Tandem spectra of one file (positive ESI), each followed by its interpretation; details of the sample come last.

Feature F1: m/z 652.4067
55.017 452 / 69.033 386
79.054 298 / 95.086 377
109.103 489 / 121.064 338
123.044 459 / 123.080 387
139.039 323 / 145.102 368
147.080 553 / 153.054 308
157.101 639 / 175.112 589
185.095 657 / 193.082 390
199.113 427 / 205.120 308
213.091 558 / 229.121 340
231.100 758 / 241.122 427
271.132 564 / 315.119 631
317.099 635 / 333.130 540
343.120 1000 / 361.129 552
Ion formula probably C35H58NO10+. Another ion of the same compound would help confirm this. tR 13.5 min.
Annotated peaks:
55.017 C3H3O+
69.033 C4H5O+
79.054 C6H7+
95.086 C7H11+
121.064 C8H9O+
123.044 C7H7O2+
123.080 C8H11O+
139.039 C7H7O3+
145.102 C11H13+
147.080 C10H11O+
153.054 C8H9O3+
157.101 C12H13+
175.112 C12H15O+
185.095 C13H13O+
213.091 C14H13O2+
229.121 C15H17O2+
241.122 C16H17O2+
271.132 C17H19O3+
343.120 C22H17NO3+•

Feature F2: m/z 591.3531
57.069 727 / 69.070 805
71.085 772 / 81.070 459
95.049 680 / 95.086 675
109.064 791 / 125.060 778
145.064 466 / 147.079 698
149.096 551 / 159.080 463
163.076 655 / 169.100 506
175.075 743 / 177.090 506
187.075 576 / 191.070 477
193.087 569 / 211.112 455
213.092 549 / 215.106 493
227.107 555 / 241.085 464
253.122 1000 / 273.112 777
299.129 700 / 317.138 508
Ion formula probably C33H51O9+. tR 13.4 min.
Annotated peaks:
57.069 C4H9+
69.070 C5H9+
71.085 C5H11+
81.070 C6H9+
95.049 C6H7O+
95.086 C7H11+
109.064 C7H9O+
125.060 C7H9O2+
147.079 C10H11O+
149.096 C10H13O+
159.080 C11H11O+
163.076 C10H11O2+
169.100 C13H13+
175.075 C11H11O2+
187.075 C12H11O2+
191.070 C11H11O3+
211.112 C15H15O+
215.106 C14H15O2+
227.107 C15H15O2+
241.085 C15H13O3+
253.122 C17H17O2+
273.112 C16H17O4+
299.129 C18H19O4+
317.138 C18H21O5+

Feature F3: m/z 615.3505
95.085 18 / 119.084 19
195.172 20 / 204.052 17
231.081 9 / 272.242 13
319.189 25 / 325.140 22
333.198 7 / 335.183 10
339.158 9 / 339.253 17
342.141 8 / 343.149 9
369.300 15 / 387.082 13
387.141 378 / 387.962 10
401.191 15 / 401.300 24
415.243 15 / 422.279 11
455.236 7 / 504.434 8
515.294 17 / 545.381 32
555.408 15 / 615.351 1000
Ion formula probably C33H52NaO9+. tR 13.3 min.
Annotated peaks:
95.085 C7H11+
195.172 C11H24NaO+
319.189 C17H28NaO4+
325.140 C18H22NaO4+
339.253 C20H35O4+
387.141 C19H24NaO7+
615.351 C33H52NaO9+ precursor
Chance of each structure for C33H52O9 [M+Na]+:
CC=C(C)C(=O)OC1C(OC2OC(C)C(OC(C)=O)C(O)C2O)CC2(C)C(CCC(C)=CCO)C(C)=CCC2C1(C)C: 0.10
CC=C(C)C(=O)OC1C(OC2OC(C)C(O)C(OC(C)=O)C2O)CC2(C)C(CCC(C)=CCO)C(C)=CCC2C1(C)C: 0.04
CC=C(C)C(=O)OC1C(OC2OC(C)C(O)C(O)C2O)CC2(C)C(CCC(C)=CCOC(C)=O)C(C)=CCC2C1(C)C: 0.03
not listed: 0.83

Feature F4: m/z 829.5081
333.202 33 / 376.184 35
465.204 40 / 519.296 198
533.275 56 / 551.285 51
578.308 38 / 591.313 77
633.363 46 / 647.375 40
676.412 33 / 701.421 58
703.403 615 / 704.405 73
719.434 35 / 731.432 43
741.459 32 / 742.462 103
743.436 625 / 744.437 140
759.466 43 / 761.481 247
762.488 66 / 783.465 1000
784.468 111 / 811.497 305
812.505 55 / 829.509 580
Mass differences fit H2O to 811.497, C2H6O to 783.465. tR 13.7 min.

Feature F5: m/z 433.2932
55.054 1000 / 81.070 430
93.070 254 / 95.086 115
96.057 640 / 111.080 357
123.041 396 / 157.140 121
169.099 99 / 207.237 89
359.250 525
Fragments with one fitting formula: 111.080 C7H11O+, 95.086 C7H11+, 93.070 C7H9+, 81.070 C6H9+, 55.054 C4H7+. tR 13.8 min.

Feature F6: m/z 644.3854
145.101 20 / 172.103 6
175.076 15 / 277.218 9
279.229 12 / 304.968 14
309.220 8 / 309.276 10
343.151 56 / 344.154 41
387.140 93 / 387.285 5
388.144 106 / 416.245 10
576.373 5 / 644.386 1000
Ion formula probably C35H56NaO9+. The selected precursor is its M+1 isotope peak. tR 14.1 min.

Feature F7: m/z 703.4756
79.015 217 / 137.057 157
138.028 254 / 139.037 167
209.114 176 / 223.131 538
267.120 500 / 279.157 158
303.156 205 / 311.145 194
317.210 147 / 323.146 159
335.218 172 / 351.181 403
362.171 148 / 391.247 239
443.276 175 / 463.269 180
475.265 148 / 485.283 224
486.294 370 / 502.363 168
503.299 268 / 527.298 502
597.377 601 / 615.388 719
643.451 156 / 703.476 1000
Not annotated. tR 14.0 min.

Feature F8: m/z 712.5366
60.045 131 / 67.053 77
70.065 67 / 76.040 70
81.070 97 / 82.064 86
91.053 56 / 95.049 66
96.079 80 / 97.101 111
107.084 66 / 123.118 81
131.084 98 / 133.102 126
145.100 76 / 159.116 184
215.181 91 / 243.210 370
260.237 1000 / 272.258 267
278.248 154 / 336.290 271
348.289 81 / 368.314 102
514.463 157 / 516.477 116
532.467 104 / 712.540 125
Tentatively the lipid HexCer 34:3;O3 (C40H73NO9, [M+H]+). tR 13.5 min.
Annotated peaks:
60.045 C2H6NO+
67.053 C5H7+
70.065 C4H8N+
76.040 C2H6NO2+
81.070 C6H9+
82.064 C5H8N+
91.053 C7H7+
95.049 C6H7O+
97.101 C7H13+
133.102 C10H13+
145.100 C11H13+
159.116 C12H15+
243.210 C18H27+
260.237 C18H30N+
272.258 C16H34NO2+
278.248 C18H32NO+
336.290 C21H38NO2+
348.289 C22H38NO2+
368.314 C22H42NO3+
514.463 C34H60NO2+
516.477 C34H62NO2+
712.540 C40H74NO9+ precursor

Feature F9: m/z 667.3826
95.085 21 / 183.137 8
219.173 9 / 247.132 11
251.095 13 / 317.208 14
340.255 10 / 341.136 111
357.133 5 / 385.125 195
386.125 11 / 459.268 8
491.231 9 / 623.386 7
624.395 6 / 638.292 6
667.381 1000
Ion formula probably C37H56NaO9+. tR 14.0 min.
Annotated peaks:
95.085 C7H11+
183.137 C11H19O2+
247.132 C15H19O3+
317.208 C18H30NaO3+
341.136 C18H22NaO5+
385.125 C19H22NaO7+
667.381 C37H56NaO9+ precursor

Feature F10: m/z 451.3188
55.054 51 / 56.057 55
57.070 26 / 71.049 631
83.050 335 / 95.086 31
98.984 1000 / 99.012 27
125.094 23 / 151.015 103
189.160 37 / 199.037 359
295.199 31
Fragments with one fitting formula: 83.050 C5H7O+, 71.049 C4H7O+, 55.054 C4H7+. tR 13.6 min.

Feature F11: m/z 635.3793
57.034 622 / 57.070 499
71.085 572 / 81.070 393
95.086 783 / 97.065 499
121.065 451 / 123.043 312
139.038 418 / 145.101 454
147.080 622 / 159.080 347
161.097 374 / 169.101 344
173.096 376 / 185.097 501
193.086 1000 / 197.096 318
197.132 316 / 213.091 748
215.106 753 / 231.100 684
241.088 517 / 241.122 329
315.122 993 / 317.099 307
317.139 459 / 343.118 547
Ion formula probably C35H55O10+. tR 13.5 min.
Annotated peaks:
57.034 C3H5O+
57.070 C4H9+
71.085 C5H11+
81.070 C6H9+
97.065 C6H9O+
121.065 C8H9O+
123.043 C7H7O2+
139.038 C7H7O3+
145.101 C11H13+
147.080 C10H11O+
159.080 C11H11O+
161.097 C11H13O+
169.101 C13H13+
173.096 C12H13O+
193.086 C11H13O3+
197.096 C14H13O+
197.132 C15H17+
213.091 C14H13O2+
215.106 C14H15O2+
231.100 C14H15O3+
241.122 C16H17O2+
315.122 C18H19O5+
317.139 C18H21O5+
343.118 C19H19O6+

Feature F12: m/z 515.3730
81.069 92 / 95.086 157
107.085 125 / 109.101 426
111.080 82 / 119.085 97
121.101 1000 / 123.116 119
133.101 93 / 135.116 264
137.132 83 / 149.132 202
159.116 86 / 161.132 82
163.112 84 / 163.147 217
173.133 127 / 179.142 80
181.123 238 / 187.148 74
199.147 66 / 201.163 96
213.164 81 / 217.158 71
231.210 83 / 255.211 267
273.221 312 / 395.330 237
Ion C32H51O5+, likely [M+H]+ of C32H50O5; structure open. tR 13.6 min.
Annotated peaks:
81.069 C6H9+
95.086 C7H11+
107.085 C8H11+
109.101 C8H13+
111.080 C7H11O+
119.085 C9H11+
121.101 C9H13+
123.116 C9H15+
133.101 C10H13+
135.116 C10H15+
137.132 C10H17+
149.132 C11H17+
159.116 C12H15+
161.132 C12H17+
163.112 C11H15O+
163.147 C12H19+
173.133 C13H17+
179.142 C12H19O+
181.123 C11H17O2+
187.148 C14H19+
201.163 C15H21+
213.164 C16H21+
217.158 C15H21O+
231.210 C17H27+
255.211 C19H27+
273.221 C19H29O+
395.330 C28H43O+

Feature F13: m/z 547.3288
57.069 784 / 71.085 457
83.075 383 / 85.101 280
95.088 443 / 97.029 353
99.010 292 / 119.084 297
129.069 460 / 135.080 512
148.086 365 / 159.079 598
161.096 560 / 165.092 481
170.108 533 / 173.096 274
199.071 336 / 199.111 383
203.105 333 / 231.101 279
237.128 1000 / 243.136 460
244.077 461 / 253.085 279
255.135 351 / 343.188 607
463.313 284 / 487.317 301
Fragments with one fitting formula: 148.086 C8H10N3+, 129.069 C10H9+, 97.029 C5H5O2+, 85.101 C6H13+, 71.085 C5H11+. tR 13.3 min.

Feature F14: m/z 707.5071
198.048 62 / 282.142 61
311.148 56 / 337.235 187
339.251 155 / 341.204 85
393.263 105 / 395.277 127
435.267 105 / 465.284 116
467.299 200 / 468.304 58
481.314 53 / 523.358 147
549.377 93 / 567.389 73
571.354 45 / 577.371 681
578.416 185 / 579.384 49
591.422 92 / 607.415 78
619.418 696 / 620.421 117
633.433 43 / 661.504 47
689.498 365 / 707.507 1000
Mass differences fit H2O to 689.498. tR 13.8 min.

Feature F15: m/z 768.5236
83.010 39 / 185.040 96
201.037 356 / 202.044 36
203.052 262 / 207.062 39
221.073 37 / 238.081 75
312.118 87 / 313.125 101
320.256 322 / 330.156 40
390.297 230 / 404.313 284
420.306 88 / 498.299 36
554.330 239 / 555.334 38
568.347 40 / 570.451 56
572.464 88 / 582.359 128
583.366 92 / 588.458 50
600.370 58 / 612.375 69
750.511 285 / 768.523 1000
Mass differences fit H2O to 750.511, C6H12O6 to 588.458. tR 13.6 min.

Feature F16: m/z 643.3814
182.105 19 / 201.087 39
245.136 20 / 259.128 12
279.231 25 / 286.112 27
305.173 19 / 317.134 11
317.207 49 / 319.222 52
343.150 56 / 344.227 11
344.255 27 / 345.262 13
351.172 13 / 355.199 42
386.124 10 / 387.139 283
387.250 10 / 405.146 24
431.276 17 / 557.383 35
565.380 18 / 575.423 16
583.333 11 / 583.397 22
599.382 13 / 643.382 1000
Ion formula probably C35H56NaO9+. tR 14.1 min.

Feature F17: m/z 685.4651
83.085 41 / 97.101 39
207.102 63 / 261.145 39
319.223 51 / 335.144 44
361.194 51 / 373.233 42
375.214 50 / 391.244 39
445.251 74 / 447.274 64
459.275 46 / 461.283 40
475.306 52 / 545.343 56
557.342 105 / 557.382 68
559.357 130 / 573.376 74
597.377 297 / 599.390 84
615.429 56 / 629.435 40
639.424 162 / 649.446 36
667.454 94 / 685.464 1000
Mass differences fit H2O to 667.454. Fragments with one fitting formula: 97.101 C7H13+. tR 13.7 min.

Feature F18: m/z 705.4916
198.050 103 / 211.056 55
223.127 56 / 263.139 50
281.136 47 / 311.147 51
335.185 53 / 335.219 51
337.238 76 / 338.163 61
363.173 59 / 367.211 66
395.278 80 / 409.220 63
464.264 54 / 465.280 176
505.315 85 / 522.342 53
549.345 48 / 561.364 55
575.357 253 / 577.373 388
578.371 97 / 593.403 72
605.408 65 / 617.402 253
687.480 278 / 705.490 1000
Mass differences fit H2O to 687.480. tR 13.4 min.

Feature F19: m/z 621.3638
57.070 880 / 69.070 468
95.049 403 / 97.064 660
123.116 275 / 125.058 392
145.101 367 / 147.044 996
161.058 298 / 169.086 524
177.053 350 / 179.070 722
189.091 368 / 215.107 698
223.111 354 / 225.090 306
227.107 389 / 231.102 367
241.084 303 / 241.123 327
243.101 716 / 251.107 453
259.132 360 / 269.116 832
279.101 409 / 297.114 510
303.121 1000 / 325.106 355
Ion formula probably C34H53O10+. tR 13.6 min.
Annotated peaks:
57.070 C4H9+
69.070 C5H9+
95.049 C6H7O+
97.064 C6H9O+
123.116 C9H15+
145.101 C11H13+
147.044 C9H7O2+
169.086 C9H13O3+
179.070 C10H11O3+
189.091 C12H13O2+
215.107 C14H15O2+
223.111 C16H15O+
225.090 C15H13O2+
227.107 C15H15O2+
241.123 C16H17O2+
243.101 C15H15O3+
251.107 C17H15O2+
259.132 C16H19O3+
269.116 C17H17O3+
279.101 C18H15O3+
325.106 C19H17O5+

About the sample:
Organism: Austrobuxus carunculatus
Preparation in this study: Fruit extracted with ethyl acetate; Agilent 6540 Q-TOF LC-MS/MS, DDA, positive ionisation.
Study design: Ethyl acetate extract of Austrobuxus carunculatus fruit was analysed by data-dependent LC-MS/MS in positive ionisation mode for natural product profiling. No comparison groups are defined.
Run details: extract: ethyl acetate; method: Agilent 6540 Q-TOF, DDA, positive mode; material: fruit
Dataset: Austrobuxus carunculatus submission
